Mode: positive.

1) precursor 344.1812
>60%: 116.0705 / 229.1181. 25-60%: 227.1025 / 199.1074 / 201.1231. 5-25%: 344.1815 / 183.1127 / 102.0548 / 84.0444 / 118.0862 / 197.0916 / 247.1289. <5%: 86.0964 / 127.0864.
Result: Tentatively Pro-Glu-Val, CC(C)C(NC(=O)C(CCC(=O)O)NC(=O)C1CCCN1)C(=O)O or a related isomer (C15H25N3O6, [M+H]+). Likely class: Carboxylic acids and derivatives. RT = 0.5 min.
Fragment ions: 84.0444 C4H6NO+; 86.0964 C5H12N+; 102.0548 C4H8NO2+; 116.0705 C5H10NO2+; 118.0862 C5H12NO2+; 127.0864 C6H11N2O+; 183.1127 C9H15N2O2+; 197.0916 C9H13N2O3+; 199.1074 C9H15N2O3+; 201.1231 C9H17N2O3+; 227.1025 C10H15N2O4+; 229.1181 C10H17N2O4+; 247.1289 C10H19N2O5+; 344.1815 precursor
Chance of each structure for C15H25N3O6 [M+H]+: Pro-Glu-Val, CC(C)C(NC(=O)C(CCC(=O)O)NC(=O)C1CCCN1)C(=O)O (43%); none of these (57%)

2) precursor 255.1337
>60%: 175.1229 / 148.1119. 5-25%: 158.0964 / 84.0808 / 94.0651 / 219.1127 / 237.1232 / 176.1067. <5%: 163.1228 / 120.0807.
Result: [M+H]+ of C12H18N2O4, probably pyrraline, NC(CCCCn1c(C=O)ccc1CO)C(=O)O. RT = 0.7 min.
Fragment ions: 84.0808 C5H10N+; 94.0651 C6H8N+; 120.0807 C8H10N+; 148.1119 C10H14N+; 158.0964 C11H12N+; 163.1228 C10H15N2+; 175.1229 C11H15N2+; 176.1067 C11H14NO+; 219.1127 C12H15N2O2+; 237.1232 C12H17N2O3+
Chance of each structure for C12H18N2O4 [M+H]+: pyrraline, NC(CCCCn1c(C=O)ccc1CO)C(=O)O (70%); NC(CCCCc1cc(CO)[nH]c1C=O)C(=O)O (4%); none of these (26%)

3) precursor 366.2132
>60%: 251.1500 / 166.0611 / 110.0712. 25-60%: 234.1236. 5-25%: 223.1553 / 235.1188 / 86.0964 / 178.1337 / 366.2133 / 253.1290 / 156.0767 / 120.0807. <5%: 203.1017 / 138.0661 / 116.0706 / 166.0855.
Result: Tentatively CC(C)CC(N)C(=O)NC(Cc1cnc[nH]1)C(=O)N1CCCC1C(=O)O or a related isomer (C17H27N5O4, [M+H]+). RT = 0.5 min.
Fragment ions: 86.0964 C5H12N+; 110.0712 C5H8N3+; 116.0706 C5H10NO2+; 120.0807 C8H10N+; 138.0661 C6H8N3O+; 156.0767 C6H10N3O2+; 166.0611 C7H8N3O2+; 166.0855 C9H12NO2+; 178.1337 C10H16N3+; 203.1017 C8H15N2O4+; 223.1553 C11H19N4O+; 234.1236 C12H16N3O2+; 235.1188 C11H15N4O2+; 251.1500 C12H19N4O2+; 253.1290 C11H17N4O3+; 366.2133 precursor
Chance of each structure for C17H27N5O4 [M+H]+: CC(C)CC(N)C(=O)NC(Cc1cnc[nH]1)C(=O)N1CCCC1C(=O)O (39%); CCC(C)C(N)C(=O)NC(Cc1cnc[nH]1)C(=O)N1CCCC1C(=O)O (17%); none of these (44%)

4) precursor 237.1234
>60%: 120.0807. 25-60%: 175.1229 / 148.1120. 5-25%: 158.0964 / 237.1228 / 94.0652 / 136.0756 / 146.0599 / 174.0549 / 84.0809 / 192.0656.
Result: Best ion formula, uncertain: C12H17N2O3+. A better scan would help confirm this. RT = 0.6 min.
Fragment ions: 84.0809 C5H10N+; 94.0652 C6H8N+; 120.0807 C8H10N+; 136.0756 C8H10NO+; 146.0599 C9H8NO+; 148.1120 C10H14N+; 158.0964 C11H12N+; 174.0549 C10H8NO2+; 175.1229 C11H15N2+; 192.0656 C10H10NO3+; 237.1228 precursor

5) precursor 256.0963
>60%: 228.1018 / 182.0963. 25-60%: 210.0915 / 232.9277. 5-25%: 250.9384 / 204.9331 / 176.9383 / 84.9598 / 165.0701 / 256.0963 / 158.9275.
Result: Best ion formula, uncertain: C15H14NO3+. RT = 2.9 min.
Fragment ions: 165.0701 C13H9+; 182.0963 C13H12N+; 210.0915 C14H12NO+; 228.1018 C14H14NO2+; 256.0963 precursor

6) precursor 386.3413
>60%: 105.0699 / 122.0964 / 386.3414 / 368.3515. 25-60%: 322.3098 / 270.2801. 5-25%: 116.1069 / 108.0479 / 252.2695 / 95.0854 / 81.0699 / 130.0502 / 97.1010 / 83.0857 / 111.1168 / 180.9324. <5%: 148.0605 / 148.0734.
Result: Likely formula C26H43NO ([M+H]+, ion C26H44NO+). RT = 6.2 min.
Fragment ions: 81.0699 C6H9+; 83.0857 C6H11+; 95.0854 C7H11+; 97.1010 C7H13+; 105.0699 C8H9+; 111.1168 C8H15+; 116.1069 C6H14NO+; 122.0964 C8H12N+; 252.2695 C17H34N+; 270.2801 C17H36NO+; 322.3098 C21H40NO+; 386.3414 precursor

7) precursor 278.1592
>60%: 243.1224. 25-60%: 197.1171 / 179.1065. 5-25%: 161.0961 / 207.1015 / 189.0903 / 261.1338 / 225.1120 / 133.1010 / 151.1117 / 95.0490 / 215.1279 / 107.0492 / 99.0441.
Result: Tentatively the lipid FA 12:2;O4 (C12H20O6, [M+NH4]+). RT = 2.4 min.
Fragment ions: 95.0490 C6H7O+; 99.0441 C5H7O2+; 107.0492 C7H7O+; 133.1010 C10H13+; 151.1117 C10H15O+; 161.0961 C11H13O+; 179.1065 C11H15O2+; 189.0903 C12H13O2+; 197.1171 C11H17O3+; 207.1015 C12H15O3+; 215.1279 C11H19O4+; 225.1120 C12H17O4+; 243.1224 C12H19O5+; 261.1338 C12H21O6+

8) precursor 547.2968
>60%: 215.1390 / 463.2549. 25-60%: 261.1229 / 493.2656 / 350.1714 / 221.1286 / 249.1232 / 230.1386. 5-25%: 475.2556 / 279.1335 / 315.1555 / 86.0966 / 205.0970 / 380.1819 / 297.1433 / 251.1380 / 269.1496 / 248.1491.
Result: Likely formula C24H42N4O10 ([M+H]+, ion C24H43N4O10+). RT = 1.9 min.
Fragment ions: 86.0966 C5H12N+; 205.0970 C11H13N2O2+; 215.1390 C10H19N2O3+; 221.1286 C12H17N2O2+; 230.1386 C11H20NO4+; 248.1491 C11H22NO5+; 249.1232 C13H17N2O3+; 251.1380 C13H19N2O3+; 261.1229 C14H17N2O3+; 269.1496 C13H21N2O4+; 279.1335 C14H19N2O4+; 297.1433 C14H21N2O5+; 315.1555 C14H23N2O6+; 350.1714 C19H26O6+•; 380.1819 C20H28O7+•; 475.2556 C24H35N4O6+; 493.2656 C24H37N4O7+

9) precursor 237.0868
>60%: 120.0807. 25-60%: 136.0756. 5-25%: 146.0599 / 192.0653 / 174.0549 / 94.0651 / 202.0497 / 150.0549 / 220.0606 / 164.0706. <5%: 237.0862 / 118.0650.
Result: [M+H]+ of C11H12N2O4, probably Formylkynurenine, NC(CC(=O)c1ccccc1NC=O)C(=O)O. RT = 0.5 min.
Fragment ions: 94.0651 C6H8N+; 118.0650 C8H8N+; 120.0807 C8H10N+; 136.0756 C8H10NO+; 146.0599 C9H8NO+; 150.0549 C8H8NO2+ (piece *C(=O)c1ccccc1NC=O); 164.0706 C9H10NO2+ (piece *CC(=O)c1ccccc1NC=O); 174.0549 C10H8NO2+; 192.0653 C10H10NO3+; 202.0497 C11H8NO3+; 220.0606 C11H10NO4+; 237.0862 precursor
Chance of each structure for C11H12N2O4 [M+H]+: Formylkynurenine, NC(CC(=O)c1ccccc1NC=O)C(=O)O (81%); 4-(2-aminophenyl)-2-formamido-4-oxobutanoic acid, Nc1ccccc1C(=O)CC(NC=O)C(=O)O (5%); none of these (14%)

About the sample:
Species: Homo sapiens
Acquired on: Q Exactive
Run details: extract: methanol-water (1:1); clinical group: no disease reported; method: C18 reverse phase, ESI positive, Q Exactive; material: tooth powder
Dataset: phase2 1000 teeth
